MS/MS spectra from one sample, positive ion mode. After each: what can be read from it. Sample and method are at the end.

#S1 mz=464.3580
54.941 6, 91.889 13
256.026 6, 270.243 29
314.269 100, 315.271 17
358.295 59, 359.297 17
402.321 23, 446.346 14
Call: Peaks explained: 402.321 C22H44NO5+, 358.295 C20H40NO4+, 314.269 C18H36NO3+, 270.243 C16H32NO2+. Ion formula probably C24H50NO7+. (p = 0.81). Eluted at 4.9 min.

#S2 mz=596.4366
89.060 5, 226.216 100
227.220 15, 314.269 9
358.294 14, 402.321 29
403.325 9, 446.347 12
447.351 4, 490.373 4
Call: Peaks explained: 402.321 C22H44NO5+, 358.294 C20H40NO4+, 226.216 C14H28NO+. Ion formula probably C30H62NO10+. (p = 0.63). Eluted at 4.9 min.
Chance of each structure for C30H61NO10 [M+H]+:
0.35 CCCCCCCCCCCC(=O)NCCOCCOCCOCCOCCOCCOCCOCCOCCO
0.65 other

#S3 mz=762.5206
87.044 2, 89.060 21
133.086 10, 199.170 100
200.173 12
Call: Peaks explained: 199.170 C12H23O2+, 89.060 C4H9O2+. [M+NH4]+ of C36H72O15, probably CCCCCCCCCC(=O)OCCOCCOCCOCCOCCOCCOCCOCCOCCOCCOCCOCCOCCO. (p = 0.72). Eluted at 5.1 min.
Chance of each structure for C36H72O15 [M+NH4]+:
0.72 CCCCCCCCCC(=O)OCCOCCOCCOCCOCCOCCOCCOCCOCCOCCOCCOCCOCCO
0.28 other

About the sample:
Organism or sample type: Homo sapiens
Mass spectrometer: Q Exactive
This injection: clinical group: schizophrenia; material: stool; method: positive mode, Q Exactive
Dataset: Schizophrenia and aging study
Tags: Metabolomics, Stool, LC/MS
